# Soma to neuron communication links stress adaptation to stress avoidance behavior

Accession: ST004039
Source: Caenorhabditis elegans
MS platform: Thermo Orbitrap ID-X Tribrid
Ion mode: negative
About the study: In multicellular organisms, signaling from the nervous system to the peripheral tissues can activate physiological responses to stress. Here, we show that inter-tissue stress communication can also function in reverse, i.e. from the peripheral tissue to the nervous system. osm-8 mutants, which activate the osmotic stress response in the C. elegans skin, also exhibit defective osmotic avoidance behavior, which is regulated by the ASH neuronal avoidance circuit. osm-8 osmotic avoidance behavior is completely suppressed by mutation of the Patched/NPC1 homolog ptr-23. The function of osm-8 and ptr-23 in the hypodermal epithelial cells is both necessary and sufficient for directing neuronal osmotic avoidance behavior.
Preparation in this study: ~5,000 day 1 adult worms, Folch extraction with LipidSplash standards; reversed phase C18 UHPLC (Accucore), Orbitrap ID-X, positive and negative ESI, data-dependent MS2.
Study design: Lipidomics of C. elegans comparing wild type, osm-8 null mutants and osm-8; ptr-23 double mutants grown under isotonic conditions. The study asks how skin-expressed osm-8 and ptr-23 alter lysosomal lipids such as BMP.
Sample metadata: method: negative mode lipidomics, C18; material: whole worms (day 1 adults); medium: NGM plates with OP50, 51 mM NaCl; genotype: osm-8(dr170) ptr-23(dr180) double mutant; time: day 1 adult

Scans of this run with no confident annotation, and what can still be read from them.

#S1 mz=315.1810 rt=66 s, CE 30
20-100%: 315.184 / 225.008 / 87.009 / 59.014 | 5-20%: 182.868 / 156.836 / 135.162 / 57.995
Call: No confident match or formula. The spectrum may be mixed.

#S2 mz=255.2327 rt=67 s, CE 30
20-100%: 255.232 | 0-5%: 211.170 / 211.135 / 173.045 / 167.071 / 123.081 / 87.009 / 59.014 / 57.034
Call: Likely formula C16H32O2 ([M-H]-, ion C16H31O2-).

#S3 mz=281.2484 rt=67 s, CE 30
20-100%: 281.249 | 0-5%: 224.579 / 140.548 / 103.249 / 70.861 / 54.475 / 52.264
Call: Tentative composition C18H33O2-. A better scan would help confirm this.

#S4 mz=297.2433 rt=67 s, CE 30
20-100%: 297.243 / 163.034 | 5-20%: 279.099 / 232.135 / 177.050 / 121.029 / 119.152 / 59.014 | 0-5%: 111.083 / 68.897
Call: Ion formula C18H33O3-; adduct and structure open. A better scan would help confirm this. The spectrum may be mixed.

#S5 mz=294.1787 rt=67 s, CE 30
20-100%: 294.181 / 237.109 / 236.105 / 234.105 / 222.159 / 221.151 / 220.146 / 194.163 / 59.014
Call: Ion formula C17H25O4-; adduct and structure open. The selected precursor is its M+1 isotope peak. The spectrum may be mixed.

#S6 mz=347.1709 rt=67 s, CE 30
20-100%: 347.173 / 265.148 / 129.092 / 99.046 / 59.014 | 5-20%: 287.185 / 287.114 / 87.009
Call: Tentative composition C16H27O8-. Confidence 0.62. The spectrum may be mixed.
Fragment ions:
  347.173 = precursor
  287.114 = C13H19O7- (loss of C3H8O)
  129.092 = C7H13O2-
  99.046 = C5H7O2-
  87.009 = C3H3O3-
  59.014 = C2H3O2-

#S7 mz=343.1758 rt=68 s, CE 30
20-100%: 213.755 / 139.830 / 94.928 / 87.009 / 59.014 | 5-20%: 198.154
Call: Tentative composition C17H27O7-. Confidence 0.80. The spectrum may be mixed.
Fragment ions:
  87.009 = C3H3O3-
  59.014 = C2H3O2-

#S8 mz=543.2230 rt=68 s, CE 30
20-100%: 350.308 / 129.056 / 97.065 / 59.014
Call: Tentative composition C29H35O10-. Confidence 0.64.
Fragment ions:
  129.056 = C6H9O3-
  97.065 = C6H9O-
  59.014 = C2H3O2-
Structure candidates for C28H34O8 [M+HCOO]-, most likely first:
  7Alpha-Obacunyl Acetate, CC(=O)OC1CC2C(C)(C)OC(=O)C=CC2(C)C2CCC3(C)C(c4ccoc4)OC(=O)C4OC43C12C, p=18%
  other, p=82%
